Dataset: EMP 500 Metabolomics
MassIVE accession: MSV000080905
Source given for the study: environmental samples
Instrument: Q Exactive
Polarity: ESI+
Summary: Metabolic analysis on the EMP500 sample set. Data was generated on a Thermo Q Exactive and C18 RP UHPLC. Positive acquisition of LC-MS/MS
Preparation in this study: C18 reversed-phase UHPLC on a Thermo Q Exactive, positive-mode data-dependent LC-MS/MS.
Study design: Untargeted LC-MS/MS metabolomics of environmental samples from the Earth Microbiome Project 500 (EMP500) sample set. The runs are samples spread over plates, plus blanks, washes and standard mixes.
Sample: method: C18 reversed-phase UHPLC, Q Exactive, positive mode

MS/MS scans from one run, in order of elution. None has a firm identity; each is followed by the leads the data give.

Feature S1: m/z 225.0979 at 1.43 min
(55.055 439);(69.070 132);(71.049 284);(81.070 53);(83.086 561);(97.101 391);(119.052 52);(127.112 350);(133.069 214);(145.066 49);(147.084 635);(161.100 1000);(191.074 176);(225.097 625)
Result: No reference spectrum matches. Formula candidates: C9H21O2S2+ 0.22. Fragments with one fitting formula: 81.070 C6H9+, 71.049 C4H7O+, 55.055 C4H7+.

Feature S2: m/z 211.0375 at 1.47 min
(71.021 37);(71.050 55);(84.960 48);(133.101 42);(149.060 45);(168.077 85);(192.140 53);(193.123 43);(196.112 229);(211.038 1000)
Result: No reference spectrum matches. No confident formula. Fragments with one fitting formula: 71.050 C4H7O+.

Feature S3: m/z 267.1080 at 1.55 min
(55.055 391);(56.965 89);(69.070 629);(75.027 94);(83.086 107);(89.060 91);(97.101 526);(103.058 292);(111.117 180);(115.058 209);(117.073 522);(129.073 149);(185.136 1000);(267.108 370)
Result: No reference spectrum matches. No confident formula. Fragments with one fitting formula: 89.060 C4H9O2+, 69.070 C5H9+, 55.055 C4H7+.

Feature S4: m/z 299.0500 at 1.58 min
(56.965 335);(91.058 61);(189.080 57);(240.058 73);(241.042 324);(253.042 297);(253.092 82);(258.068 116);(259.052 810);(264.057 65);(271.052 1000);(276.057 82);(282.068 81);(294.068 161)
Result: Reads as metal adduct ion. Estimated probability 0.60.

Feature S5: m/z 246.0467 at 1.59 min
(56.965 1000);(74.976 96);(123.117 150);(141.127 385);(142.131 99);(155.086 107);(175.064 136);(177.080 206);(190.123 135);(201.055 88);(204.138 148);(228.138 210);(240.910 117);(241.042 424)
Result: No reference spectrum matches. No confident formula.

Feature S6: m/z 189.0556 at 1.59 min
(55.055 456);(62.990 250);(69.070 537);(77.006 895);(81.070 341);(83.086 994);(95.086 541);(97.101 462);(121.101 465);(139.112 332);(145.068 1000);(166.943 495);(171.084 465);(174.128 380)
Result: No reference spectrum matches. No confident formula.

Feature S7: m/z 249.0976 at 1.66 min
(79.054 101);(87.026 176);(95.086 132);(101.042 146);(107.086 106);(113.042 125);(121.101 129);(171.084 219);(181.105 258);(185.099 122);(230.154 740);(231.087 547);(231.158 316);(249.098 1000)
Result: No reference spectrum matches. No confident formula. Losses from the precursor: H2O to 231.087. Fragments with one fitting formula: 79.054 C6H7+.

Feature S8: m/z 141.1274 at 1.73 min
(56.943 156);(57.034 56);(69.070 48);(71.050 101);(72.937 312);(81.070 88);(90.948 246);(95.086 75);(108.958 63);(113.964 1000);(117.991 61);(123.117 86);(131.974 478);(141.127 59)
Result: Likely formula C9H16O ([M+H]+, ion C9H17O+). Some main peaks are unassigned, so the spectrum may be mixed.

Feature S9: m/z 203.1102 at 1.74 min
(69.070 175) (C5H9+ loss of C5H10O2S);(77.006 196) (C2H5OS+ loss of C8H14O);(83.086 217) (C6H11+ loss of C4H8O2S);(95.086 109) (C7H11+ loss of C3H8O2S);(97.101 121) (C7H13+ loss of C3H6O2S);(109.101 312) (C8H13+ loss of C2H6O2S);(135.117 140) (C10H15+ loss of H4O2S);(153.128 124) (C10H17O+ loss of H2OS);(157.068 166) (C8H13OS+ loss of C2H6O);(176.106 128);(185.100 205) (C10H17OS+ loss of H2O);(186.128 101);(188.144 115);(203.110 1000) (C10H19O2S+ (precursor))
Result: Best ion formula, uncertain: C10H19O2S+. Estimated probability 0.52.

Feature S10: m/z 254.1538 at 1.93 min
(55.055 62) (C4H7+ loss of C13H13NO);(69.070 101) (C5H9+ loss of C12H11NO);(81.070 30) (C6H9+ loss of C11H11NO);(97.101 96) (C7H13+ loss of C10H7NO);(111.117 27) (C8H15+ loss of C9H5NO);(137.133 71);(155.143 165);(161.099 46);(175.115 85);(186.091 278) (C12H12NO+ loss of C5H8);(195.099 33);(226.123 79) (C15H16NO+ loss of C2H4);(239.131 252) (C16H17NO+•);(254.154 1000) (C17H20NO+ (precursor))
Result: Best ion formula, uncertain: C17H20NO+. Estimated probability 0.79.

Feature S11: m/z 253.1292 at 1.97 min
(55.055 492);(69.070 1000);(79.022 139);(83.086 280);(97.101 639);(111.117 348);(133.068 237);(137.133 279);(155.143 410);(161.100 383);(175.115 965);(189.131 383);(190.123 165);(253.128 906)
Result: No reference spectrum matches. Formula candidates: C11H25O2S2+ 0.10. Fragments with one fitting formula: 97.101 C7H13+, 83.086 C6H11+, 69.070 C5H9+, 55.055 C4H7+.

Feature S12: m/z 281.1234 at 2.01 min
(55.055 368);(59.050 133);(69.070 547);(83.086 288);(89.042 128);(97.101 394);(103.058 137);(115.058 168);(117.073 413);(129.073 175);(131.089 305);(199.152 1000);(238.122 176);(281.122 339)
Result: Best ion formula, uncertain: C11H21O8+. This ion alone may not settle the call.

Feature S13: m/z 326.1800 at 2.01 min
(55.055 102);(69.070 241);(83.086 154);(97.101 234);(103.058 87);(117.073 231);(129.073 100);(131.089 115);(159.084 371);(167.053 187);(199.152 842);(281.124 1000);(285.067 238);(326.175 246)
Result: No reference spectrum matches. No confident formula. Fragments with one fitting formula: 97.101 C7H13+, 83.086 C6H11+, 69.070 C5H9+, 55.055 C4H7+.

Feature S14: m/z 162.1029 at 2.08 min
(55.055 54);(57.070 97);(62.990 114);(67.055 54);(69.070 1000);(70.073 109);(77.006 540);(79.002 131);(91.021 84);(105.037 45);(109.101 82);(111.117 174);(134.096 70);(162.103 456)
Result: Likely formula C8H16OS ([M+H]+, ion C8H17OS+). What was isolated is the M+1 isotope of that ion. Estimated probability 0.79.

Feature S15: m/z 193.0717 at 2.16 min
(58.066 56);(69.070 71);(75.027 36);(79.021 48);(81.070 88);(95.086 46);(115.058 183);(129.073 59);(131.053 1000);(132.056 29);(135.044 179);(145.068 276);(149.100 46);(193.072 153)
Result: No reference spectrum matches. Formula candidates: C8H17OS2+ 0.62. If right, neutral C8H16OS2, [M+H]+. Under C8H17OS2+: fragments: 149.100 C7H17OS+, 145.068 C7H13OS+, 131.053 C6H11OS+, 129.073 C7H13S+, 115.058 C6H11S+, 95.086 C7H11+, 81.070 C6H9+, 79.021 C2H7OS+, 69.070 C5H9+. Losses from the precursor: CH4S to 145.068.

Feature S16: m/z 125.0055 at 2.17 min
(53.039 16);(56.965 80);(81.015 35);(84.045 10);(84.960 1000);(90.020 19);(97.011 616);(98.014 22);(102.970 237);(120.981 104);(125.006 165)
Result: Best ion formula, uncertain: C6H5OS+. Possibly formed in the source. Some main peaks are unassigned, so the spectrum may be mixed.

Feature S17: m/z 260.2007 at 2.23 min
(70.065 53) (C4H8N+ loss of C13H18O);(185.097 25);(199.112 62);(200.107 125);(204.139 80) (C13H18NO+ loss of C4H8);(214.123 71);(218.154 203) (C14H20NO+ loss of C3H6);(224.143 38);(231.162 147) (C15H21NO+•);(232.169 41) (C15H22NO+ loss of C2H4);(242.154 352);(243.159 29);(245.177 260) (C16H23NO+•);(260.201 1000) (C17H26NO+ (precursor))
Result: Likely formula C17H25NO ([M+H]+, ion C17H26NO+). Estimated probability 0.88.

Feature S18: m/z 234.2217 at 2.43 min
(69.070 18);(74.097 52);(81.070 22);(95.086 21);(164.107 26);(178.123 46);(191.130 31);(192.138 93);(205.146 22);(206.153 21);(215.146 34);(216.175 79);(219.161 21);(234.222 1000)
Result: Best ion formula, uncertain: C16H28N+.

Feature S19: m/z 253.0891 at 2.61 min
(107.049 178) (C7H7O+ loss of C6H10O2S);(129.070 129) (C10H9+ loss of C3H8O3S);(156.093 120) (C12H12+•);(157.101 112) (C12H13+ loss of CH4O3S);(161.042 90) (C10H9S+ loss of C3H8O3);(173.096 1000) (C12H13O+ loss of CH4O2S);(185.096 275) (C13H13O+ loss of H4O2S);(189.073 116) (C12H13S+ loss of CH2O2 + H2O);(199.058 83) (C13H11S+ loss of 3 H2O);(217.068 461) (C13H13OS+ loss of 2 H2O);(235.079 981) (C13H15O2S+ loss of H2O);(236.082 72);(236.143 839);(253.089 519) (C13H17O3S+ (precursor))
Result: Best ion formula, uncertain: C13H17O3S+. Estimated probability 0.52.

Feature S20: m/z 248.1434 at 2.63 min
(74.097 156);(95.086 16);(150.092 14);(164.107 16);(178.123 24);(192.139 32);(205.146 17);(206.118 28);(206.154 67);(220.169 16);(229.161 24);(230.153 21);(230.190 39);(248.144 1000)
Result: Best ion formula, uncertain: C18H18N+. This ion alone may not settle the call.

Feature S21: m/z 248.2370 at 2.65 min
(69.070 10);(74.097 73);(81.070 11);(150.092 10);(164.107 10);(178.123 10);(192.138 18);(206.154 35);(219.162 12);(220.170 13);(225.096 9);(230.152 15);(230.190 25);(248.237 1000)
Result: Best ion formula, uncertain: C17H30N+.

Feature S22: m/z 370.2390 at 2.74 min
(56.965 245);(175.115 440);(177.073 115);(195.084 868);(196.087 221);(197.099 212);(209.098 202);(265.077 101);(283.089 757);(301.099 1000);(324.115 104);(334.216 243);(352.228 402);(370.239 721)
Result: Best ion formula, uncertain: C23H32NO3+. Some main peaks are unassigned, so the spectrum may be mixed.

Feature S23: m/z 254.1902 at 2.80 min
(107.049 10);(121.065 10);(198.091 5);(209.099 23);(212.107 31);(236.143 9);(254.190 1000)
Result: Best ion formula, uncertain: C18H24N+. Possibly formed in the source.

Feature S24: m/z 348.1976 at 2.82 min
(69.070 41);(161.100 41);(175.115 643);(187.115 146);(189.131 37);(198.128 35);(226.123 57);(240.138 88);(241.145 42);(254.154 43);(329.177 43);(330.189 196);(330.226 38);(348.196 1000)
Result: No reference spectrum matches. Formula candidates: C20H30NO2S+ 0.54. If right, neutral C20H29NO2S, [M+H]+. Under C20H30NO2S+: fragments: 330.189 C20H28NOS+, 254.154 C17H20NO+, 240.138 C16H18NO+, 226.123 C15H16NO+, 198.128 C14H16N+, 189.131 C10H21OS+, 187.115 C10H19OS+, 175.115 C9H19OS+, 161.100 C8H17OS+, 69.070 C5H9+.

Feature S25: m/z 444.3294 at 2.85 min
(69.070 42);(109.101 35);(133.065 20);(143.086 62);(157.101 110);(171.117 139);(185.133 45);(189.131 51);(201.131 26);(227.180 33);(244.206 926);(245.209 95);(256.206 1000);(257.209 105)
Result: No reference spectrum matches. No confident formula. Fragments with one fitting formula: 171.117 C13H15+, 157.101 C12H13+, 143.086 C11H11+.

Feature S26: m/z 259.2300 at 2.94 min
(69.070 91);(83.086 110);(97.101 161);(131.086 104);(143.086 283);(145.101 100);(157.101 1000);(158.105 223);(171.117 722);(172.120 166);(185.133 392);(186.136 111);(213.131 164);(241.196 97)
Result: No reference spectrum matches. No confident formula.

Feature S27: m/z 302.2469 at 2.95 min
(101.071 49);(190.123 61) (C12H16NO+ loss of C8H16);(206.154 37) (C13H20NO+ loss of C7H12);(220.170 34) (C14H22NO+ loss of C6H10);(245.177 54) (C16H23NO+•);(246.185 76) (C16H24NO+ loss of C4H8);(259.193 107) (C17H25NO+•);(260.201 188) (C17H26NO+ loss of C3H6);(273.208 170) (C18H27NO+•);(274.216 36) (C18H28NO+ loss of C2H4);(284.143 66);(284.200 64);(287.224 138) (C19H29NO+•);(302.247 1000) (C20H32NO+ (precursor))
Result: Likely formula C20H31NO ([M+H]+, ion C20H32NO+). Estimated probability 0.85.

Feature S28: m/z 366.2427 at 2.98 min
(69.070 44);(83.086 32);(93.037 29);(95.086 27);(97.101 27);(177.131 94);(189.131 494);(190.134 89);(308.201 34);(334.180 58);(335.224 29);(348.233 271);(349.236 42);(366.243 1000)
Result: Best ion formula, uncertain: C24H32NO2+.

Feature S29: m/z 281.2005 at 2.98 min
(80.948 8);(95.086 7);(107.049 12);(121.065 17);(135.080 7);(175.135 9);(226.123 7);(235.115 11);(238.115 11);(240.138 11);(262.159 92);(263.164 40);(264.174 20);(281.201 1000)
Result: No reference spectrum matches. No confident formula. Losses from the precursor: NH3 to 264.174. Fragments with one fitting formula: 95.086 C7H11+.
